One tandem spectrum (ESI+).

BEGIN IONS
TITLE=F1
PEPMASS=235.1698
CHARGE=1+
53.057 8
57.071 13 C4H9+
147.966 7
179.107 31 C11H15O2+ (C4H8 lost)
235.169 100 C15H23O2+ (precursor)
END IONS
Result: C15H23O2+; most likely C15H22O2 as [M+H]+. No structure assigned. RT = 12 s.
Structure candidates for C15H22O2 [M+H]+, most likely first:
- 3,5-Ditert-butyl-4-hydroxybenzaldehyde, CC(C)(C)c1cc(C=O)cc(C(C)(C)C)c1O (27%)
- 3,5-Di-tert-butylsalicylaldehyde, CC(C)(C)c1cc(C=O)c(O)c(C(C)(C)C)c1 (4%)
- something else (69%)

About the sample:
MS platform: Q-Exactive plus
Dose: concentration level 2
Method: MS1 resolution 35K, TOP4
Run type: standard
Material: NIH standard mixture
Project: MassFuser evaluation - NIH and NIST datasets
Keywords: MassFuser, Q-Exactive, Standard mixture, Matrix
